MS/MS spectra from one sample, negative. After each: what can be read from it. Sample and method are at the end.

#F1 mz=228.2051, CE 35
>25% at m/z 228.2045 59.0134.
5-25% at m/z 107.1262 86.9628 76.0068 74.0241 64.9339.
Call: Composition C14H27O2-; not identified further. The selected precursor is its M+1 isotope peak. It comes off at 1.3 min.

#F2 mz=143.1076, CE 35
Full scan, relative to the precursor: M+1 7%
>25% at m/z 143.1073 [precursor] 59.0135 [C2H3O2- (C6H12 lost)].
<5% at m/z 114.0376 108.1160 86.9690 83.9716 78.9255.
Call: Likely formula C8H16O2 ([M-H]-, ion C8H15O2-). Estimated probability 0.83. It comes off at 1.2 min.
Chance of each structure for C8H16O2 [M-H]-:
  Hexyl acetate, CCCCCCOC(C)=O 21%
  none of these 79%

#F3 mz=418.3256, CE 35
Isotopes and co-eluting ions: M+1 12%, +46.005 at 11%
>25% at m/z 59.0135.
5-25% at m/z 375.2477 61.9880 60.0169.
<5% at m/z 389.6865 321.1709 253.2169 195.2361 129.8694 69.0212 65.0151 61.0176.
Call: Composition C23H45O6-; not identified further. The selected precursor is its M+1 isotope peak. Estimated probability 0.96. It comes off at 1.2 min.

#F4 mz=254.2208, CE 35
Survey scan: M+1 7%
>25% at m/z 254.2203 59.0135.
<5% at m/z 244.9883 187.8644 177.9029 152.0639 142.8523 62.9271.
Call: Composition C16H29O2-; not identified further. The selected precursor is its M+1 isotope peak. Estimated probability 0.96. It comes off at 1.3 min.

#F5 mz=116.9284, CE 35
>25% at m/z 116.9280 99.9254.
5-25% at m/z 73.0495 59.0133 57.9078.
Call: Likely inorganic or metal-containing ion. Estimated probability 0.65. It comes off at 1.3 min.

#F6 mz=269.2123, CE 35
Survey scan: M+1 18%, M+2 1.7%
>25% at m/z 269.2119 [precursor] 59.0135 [C2H3O2-].
5-25% at m/z 251.2018 [C16H27O2- (H2O lost)] 143.0706 [C7H11O3-].
<5% at m/z 267.1956 195.1756 [C13H23O- (C3H6O2 lost)] 155.1069 [C9H15O2-] 104.0225 97.0654 [C6H9O-] 88.0398 71.0497 [C4H7O-] 61.9879 57.0342 [C3H5O-].
Call: A weak lead: FA 16:1;O, C16H30O3, [M-H]-. Estimated probability 0.55. It comes off at 1.2 min.

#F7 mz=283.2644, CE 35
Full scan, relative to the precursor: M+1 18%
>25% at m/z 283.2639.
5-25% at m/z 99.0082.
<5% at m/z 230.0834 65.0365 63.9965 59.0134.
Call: Best ion formula, uncertain: C18H35O2-. It comes off at 1.3 min.

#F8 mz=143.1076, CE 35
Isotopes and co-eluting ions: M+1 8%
>25% at m/z 143.1073 [precursor] 59.0135 [C2H3O2- (C6H12 lost)].
<5% at m/z 139.0750 102.8576.
Call: Likely formula C8H16O2 ([M-H]-, ion C8H15O2-). Estimated probability 0.77. It comes off at 1.2 min.
Chance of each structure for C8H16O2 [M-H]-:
  Hexyl acetate, CCCCCCOC(C)=O 25%
  none of these 75%

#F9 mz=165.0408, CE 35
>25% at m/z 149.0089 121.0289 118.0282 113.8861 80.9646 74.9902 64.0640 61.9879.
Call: Best ion formula, uncertain: C5H9O6-. This scan alone may not settle the call. Much of the strong signal is not assigned to this ion. The spectrum may be mixed. It comes off at 1.3 min.

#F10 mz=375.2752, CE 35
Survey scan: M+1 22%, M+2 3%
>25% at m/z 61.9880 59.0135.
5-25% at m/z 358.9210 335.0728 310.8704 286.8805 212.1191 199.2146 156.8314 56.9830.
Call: Best ion formula, uncertain: C20H39O6-. It comes off at 1.2 min.

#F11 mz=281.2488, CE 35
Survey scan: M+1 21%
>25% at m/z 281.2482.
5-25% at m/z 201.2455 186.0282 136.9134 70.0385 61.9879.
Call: Best ion formula, uncertain: C18H33O2-. This scan alone may not settle the call. It comes off at 1.3 min.

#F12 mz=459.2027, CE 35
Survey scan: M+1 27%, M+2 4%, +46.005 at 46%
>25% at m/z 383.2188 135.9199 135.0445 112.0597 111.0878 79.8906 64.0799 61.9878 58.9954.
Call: Composition C25H31O8-; not identified further. This scan alone may not settle the call. Much of the strong signal is not assigned to this ion. It comes off at 1.2 min.

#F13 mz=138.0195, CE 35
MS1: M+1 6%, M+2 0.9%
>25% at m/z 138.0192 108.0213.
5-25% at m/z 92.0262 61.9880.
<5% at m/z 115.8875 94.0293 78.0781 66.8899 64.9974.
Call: Composition C6H4NO3-; not identified further. It comes off at 1.3 min.

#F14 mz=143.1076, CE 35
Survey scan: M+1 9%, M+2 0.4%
>25% at m/z 143.1073 [precursor] 59.0135 [C2H3O2- (C6H12 lost)].
<5% at m/z 99.9858 80.9163.
Call: Likely formula C8H16O2 ([M-H]-, ion C8H15O2-). Estimated probability 0.77. It comes off at 1.3 min.
Chance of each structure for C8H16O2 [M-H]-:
  Hexyl acetate, CCCCCCOC(C)=O 25%
  none of these 75%

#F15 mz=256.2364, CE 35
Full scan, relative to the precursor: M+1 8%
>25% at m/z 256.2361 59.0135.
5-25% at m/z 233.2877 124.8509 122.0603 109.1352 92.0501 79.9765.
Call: Likely formula C16H32O2 ([M-H]-, ion C16H31O2-). Class: Fatty Acyls. The selected precursor is its M+1 isotope peak. Estimated probability 0.88. It comes off at 1.3 min.

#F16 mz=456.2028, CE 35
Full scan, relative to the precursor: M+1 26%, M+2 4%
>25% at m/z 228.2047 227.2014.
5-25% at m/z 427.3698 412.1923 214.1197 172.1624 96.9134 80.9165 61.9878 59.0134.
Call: Ranked ion formulas (unconfirmed): C25H30NO7- 0.79. It comes off at 1.1 min.

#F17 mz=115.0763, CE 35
>25% at m/z 115.0760 [precursor] 71.0134 [C3H3O2- (C3H8 lost)] 58.9479 57.9752.
Call: Best ion formula, uncertain: C6H11O2-. Estimated probability 0.68. The spectrum may be mixed. It comes off at 1.3 min.

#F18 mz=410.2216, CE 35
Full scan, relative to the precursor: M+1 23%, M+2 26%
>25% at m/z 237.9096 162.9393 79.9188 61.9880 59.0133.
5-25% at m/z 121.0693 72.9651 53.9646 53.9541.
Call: Best ion formula, uncertain: C21H33ClN3O3-. This ion alone may not settle the call. Much of the strong signal is not assigned to this ion. It comes off at 1.2 min.

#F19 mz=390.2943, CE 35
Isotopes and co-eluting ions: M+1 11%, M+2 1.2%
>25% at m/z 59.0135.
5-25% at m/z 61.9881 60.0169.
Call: Composition C21H41O6-; not identified further. The selected precursor is its M+1 isotope peak. Estimated probability 0.96. It comes off at 1.2 min.

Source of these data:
Sample origin: Vibrio cholerae
Mass spectrometer: Thermo Fusion Orbitrap
Study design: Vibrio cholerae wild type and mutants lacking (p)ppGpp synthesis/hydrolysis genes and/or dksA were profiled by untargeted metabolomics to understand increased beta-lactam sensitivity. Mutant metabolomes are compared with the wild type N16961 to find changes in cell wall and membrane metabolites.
Material: bacterial cells
Strain: N16961 background
Method: hilic neg
This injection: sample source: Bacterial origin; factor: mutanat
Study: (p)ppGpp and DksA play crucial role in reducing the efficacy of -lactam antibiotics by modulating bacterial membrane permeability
